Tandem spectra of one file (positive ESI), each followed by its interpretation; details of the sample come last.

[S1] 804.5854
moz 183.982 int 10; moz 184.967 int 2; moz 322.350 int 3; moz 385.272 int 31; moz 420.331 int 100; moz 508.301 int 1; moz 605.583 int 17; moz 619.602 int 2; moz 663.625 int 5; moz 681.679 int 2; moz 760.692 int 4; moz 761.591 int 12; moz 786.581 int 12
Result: The ion is C47H83NO7P+. RT = 60.7 min

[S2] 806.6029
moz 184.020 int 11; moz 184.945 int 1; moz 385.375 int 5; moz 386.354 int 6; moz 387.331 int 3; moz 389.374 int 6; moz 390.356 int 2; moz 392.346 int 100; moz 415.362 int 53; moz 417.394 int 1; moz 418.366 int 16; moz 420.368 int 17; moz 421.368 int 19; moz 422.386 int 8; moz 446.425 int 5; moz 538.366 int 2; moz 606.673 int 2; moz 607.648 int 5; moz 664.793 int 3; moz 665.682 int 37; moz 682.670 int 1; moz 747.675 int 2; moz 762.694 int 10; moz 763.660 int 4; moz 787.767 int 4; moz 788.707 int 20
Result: Best ion formula, uncertain: C47H85NO7P+. RT = 60.7 min

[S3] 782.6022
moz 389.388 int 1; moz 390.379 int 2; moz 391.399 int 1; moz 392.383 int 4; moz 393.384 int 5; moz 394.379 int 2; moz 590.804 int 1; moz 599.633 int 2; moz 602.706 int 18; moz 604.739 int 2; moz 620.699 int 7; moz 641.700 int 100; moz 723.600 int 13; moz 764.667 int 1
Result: Best ion formula, uncertain: C45H85NO7P+. Much of the strong signal is not assigned to this ion. RT = 60.8 min

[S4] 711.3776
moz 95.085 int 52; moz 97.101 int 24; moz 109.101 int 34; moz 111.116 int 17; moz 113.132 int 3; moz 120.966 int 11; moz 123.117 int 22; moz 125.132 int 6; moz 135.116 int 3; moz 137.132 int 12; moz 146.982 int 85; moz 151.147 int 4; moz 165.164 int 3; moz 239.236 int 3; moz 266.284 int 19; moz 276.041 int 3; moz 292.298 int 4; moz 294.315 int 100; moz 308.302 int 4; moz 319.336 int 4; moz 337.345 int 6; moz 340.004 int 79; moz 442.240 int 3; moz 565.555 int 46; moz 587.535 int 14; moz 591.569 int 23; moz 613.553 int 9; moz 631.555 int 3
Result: By mass alone: 137.132 C10H17+, 125.132 C9H17+, 123.117 C9H15+, 111.116 C8H15+, 109.101 C8H13+, 97.101 C7H13+, 95.085 C7H11+. RT = 61.0 min

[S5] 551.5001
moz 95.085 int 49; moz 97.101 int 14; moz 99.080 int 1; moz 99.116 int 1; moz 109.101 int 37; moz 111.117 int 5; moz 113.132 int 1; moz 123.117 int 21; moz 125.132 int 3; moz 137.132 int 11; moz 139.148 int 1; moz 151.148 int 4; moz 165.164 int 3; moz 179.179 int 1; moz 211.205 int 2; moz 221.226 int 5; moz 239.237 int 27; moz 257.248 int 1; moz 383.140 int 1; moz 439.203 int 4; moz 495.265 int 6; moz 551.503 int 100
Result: The ion is C35H67O4+. Class: Glycerolipids. Confidence 1.00. RT = 61.1 min.
Peaks: 95.085: C7H11+; 97.101: C7H13+; 109.101: C8H13+; 111.117: C8H15+; 123.117: C9H15+; 125.132: C9H17+; 137.132: C10H17+; 151.148: C11H19+; 165.164: C12H21+; 221.226: C16H29+; 239.237: C16H31O+; 551.503: C35H67O4+ precursor

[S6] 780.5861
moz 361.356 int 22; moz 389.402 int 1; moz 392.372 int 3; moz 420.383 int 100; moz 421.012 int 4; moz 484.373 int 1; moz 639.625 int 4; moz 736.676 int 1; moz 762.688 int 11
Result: The ion is C45H83NO7P+. This scan alone may not settle the call. Confidence 0.98. RT = 61.2 min.
Peaks: 420.383: C27H50NO2+

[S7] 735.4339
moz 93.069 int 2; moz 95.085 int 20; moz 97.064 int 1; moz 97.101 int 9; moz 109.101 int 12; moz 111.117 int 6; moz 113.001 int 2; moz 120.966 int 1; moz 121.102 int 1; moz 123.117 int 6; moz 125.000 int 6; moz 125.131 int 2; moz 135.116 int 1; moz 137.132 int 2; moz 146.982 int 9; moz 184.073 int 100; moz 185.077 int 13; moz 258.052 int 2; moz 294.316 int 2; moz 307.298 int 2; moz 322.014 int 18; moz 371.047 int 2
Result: By mass alone: 123.117 C9H15+, 111.117 C8H15+, 109.101 C8H13+, 97.101 C7H13+, 95.085 C7H11+. RT = 61.2 min

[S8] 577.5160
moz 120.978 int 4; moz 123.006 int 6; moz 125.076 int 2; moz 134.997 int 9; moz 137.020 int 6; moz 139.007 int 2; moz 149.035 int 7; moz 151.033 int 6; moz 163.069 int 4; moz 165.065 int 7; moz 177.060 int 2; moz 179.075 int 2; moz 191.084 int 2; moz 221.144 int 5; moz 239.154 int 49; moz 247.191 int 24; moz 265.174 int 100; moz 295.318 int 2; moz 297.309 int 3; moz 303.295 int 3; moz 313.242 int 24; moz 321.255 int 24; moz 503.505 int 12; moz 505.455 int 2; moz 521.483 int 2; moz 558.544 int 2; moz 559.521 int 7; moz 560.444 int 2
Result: The ion is C37H69O4+. This scan alone may not settle the call. Much of the strong signal is not assigned to this ion. RT = 61.2 min

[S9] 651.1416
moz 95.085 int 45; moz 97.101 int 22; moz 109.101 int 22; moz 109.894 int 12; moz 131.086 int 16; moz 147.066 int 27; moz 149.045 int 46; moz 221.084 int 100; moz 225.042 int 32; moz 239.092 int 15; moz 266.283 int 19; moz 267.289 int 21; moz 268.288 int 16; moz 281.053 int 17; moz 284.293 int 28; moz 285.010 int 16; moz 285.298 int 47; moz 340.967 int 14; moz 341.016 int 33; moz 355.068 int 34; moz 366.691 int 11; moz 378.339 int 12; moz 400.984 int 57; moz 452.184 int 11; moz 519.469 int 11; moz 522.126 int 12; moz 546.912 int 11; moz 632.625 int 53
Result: By mass alone: 131.086 C10H11+, 109.101 C8H13+, 97.101 C7H13+, 95.085 C7H11+. RT = 61.4 min

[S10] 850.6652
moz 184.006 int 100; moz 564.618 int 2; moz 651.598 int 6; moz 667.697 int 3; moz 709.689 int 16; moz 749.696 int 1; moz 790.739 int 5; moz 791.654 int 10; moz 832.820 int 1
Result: Probably PC O-42:5, C50H92NO7P, as [M+H]+. This scan alone may not settle the call. Confidence 0.76. RT = 61.5 min.
Peaks: 791.654: C48H90NO5P+•

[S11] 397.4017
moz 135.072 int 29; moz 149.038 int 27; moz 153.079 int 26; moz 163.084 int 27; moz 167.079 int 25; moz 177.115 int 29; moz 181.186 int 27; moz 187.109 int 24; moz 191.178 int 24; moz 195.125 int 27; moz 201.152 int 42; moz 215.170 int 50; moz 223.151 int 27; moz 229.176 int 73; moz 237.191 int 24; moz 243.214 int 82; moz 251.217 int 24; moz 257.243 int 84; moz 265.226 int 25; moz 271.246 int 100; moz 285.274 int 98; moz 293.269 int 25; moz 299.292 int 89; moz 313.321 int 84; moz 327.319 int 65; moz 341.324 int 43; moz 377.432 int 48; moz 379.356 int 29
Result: Best ion formula, uncertain: C26H53O2+. This scan alone may not settle the call. Much of the strong signal is not assigned to this ion. RT = 61.5 min

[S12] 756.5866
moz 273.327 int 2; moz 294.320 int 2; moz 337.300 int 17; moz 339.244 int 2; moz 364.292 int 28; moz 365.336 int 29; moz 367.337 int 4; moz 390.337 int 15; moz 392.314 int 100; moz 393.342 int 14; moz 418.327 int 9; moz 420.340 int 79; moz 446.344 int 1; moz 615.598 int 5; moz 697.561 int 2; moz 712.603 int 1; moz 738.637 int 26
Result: Best ion formula, uncertain: C43H83NO7P+. Confidence 0.73. RT = 61.6 min.
Peaks: 390.337: C25H44NO2+; 392.314: C24H42NO3+

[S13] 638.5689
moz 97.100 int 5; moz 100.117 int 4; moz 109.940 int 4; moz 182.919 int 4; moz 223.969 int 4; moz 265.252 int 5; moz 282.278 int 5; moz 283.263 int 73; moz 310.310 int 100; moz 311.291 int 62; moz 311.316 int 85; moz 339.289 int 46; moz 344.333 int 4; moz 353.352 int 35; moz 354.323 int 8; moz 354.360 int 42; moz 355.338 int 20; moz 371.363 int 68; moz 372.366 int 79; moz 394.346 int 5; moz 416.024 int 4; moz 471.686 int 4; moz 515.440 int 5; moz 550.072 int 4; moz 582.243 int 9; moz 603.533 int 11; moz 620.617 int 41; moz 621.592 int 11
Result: The ion is C39H76NO5+. RT = 61.6 min

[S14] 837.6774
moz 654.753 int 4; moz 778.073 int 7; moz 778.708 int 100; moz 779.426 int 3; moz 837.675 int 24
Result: The ion is C47H95N2NaO6P+. This scan alone may not settle the call. RT = 61.8 min

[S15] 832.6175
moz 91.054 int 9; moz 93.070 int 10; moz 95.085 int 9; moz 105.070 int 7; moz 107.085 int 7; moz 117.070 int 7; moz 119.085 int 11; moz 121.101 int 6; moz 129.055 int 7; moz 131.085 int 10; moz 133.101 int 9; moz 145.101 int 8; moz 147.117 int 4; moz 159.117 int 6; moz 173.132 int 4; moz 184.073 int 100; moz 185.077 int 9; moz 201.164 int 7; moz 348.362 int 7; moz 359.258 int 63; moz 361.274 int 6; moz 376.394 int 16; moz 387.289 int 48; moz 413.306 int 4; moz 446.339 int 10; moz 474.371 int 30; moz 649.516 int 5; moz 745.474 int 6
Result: Best ion formula, uncertain: C49H87NO7P+. Confidence 0.59. RT = 62.0 min.
Peaks: 91.054: C7H7+; 93.070: C7H9+; 95.085: C7H11+; 105.070: C8H9+; 107.085: C8H11+; 117.070: C9H9+; 119.085: C9H11+; 121.101: C9H13+; 129.055: C6H9O3+; 131.085: C10H11+; 133.101: C10H13+; 145.101: C11H13+; 147.117: C11H15+; 159.117: C12H15+; 173.132: C13H17+; 184.073: C5H15NO4P+; 201.164: C15H21+; 348.362: C24H46N+; 359.258: C23H35O3+; 361.274: C23H37O3+; 376.394: C26H50N+; 387.289: C25H39O3+; 474.371: C26H53NO4P+

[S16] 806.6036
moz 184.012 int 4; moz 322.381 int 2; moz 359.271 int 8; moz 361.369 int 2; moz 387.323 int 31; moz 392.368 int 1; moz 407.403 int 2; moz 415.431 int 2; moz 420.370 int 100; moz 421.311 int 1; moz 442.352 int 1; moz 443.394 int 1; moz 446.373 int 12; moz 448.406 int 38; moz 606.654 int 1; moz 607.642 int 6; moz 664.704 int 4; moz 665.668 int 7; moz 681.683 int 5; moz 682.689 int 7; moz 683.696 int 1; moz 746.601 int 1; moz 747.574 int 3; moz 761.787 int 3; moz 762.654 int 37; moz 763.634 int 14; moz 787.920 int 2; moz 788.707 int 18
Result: The ion is C47H85NO7P+. This scan alone may not settle the call. RT = 62.2 min

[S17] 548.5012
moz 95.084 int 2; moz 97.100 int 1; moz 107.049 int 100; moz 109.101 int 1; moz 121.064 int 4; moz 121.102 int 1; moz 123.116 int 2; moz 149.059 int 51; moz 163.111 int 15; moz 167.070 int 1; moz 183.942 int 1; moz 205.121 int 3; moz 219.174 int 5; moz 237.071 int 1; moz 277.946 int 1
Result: Likely Irganox 1076, CCCCCCCCCCCCCCCCCCOC(=O)CCc1cc(C(C)(C)C)c(O)c(C(C)(C)C)c1 or a close isomer (C35H62O3, [M+NH4]+). Class: Fatty Acyls. Confidence 0.81. RT = 62.2 min.
Ranked candidates for C35H62O3 [M+NH4]+: Irganox 1076, CCCCCCCCCCCCCCCCCCOC(=O)CCc1cc(C(C)(C)C)c(O)c(C(C)(C)C)c1: 0.81; none of these: 0.19
Peaks: 107.049: C7H7O+; 121.064: C8H9O+; 149.059: C9H9O2+; 163.111: C11H15O+; 219.174: C15H23O+

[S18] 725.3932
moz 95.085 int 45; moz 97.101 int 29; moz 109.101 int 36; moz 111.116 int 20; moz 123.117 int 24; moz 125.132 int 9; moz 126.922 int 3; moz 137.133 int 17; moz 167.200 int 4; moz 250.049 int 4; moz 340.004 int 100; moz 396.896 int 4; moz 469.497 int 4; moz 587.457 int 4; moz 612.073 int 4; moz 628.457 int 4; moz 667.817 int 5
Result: By mass alone: 137.133 C10H17+, 125.132 C9H17+, 123.117 C9H15+, 111.116 C8H15+, 109.101 C8H13+, 97.101 C7H13+, 95.085 C7H11+. RT = 62.4 min

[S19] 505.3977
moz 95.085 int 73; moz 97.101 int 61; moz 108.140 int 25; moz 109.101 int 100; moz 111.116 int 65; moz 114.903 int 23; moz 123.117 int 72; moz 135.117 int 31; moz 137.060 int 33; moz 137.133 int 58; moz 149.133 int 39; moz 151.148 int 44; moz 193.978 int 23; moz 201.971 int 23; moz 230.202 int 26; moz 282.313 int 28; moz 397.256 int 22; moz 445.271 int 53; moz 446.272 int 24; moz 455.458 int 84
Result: Best ion formula, uncertain: C30H53N2O4+. This scan alone may not settle the call. Confidence 0.69. RT = 62.5 min.
Peaks: 95.085: C7H11+; 97.101: C7H13+; 109.101: C8H13+; 111.116: C8H15+; 123.117: C9H15+; 135.117: C10H15+; 137.060: C8H9O2+; 137.133: C10H17+; 149.133: C11H17+; 151.148: C11H19+; 230.202: C17H26+•

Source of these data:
Species: Homo sapiens
Acquired on: LTQ Orbitrap Velos
Time: 3 hours
Material: Calu-3 2B4 cells
Method: lipidomics, positive mode
Treatment: MERS-CoV delta4b mutant infection
Dataset: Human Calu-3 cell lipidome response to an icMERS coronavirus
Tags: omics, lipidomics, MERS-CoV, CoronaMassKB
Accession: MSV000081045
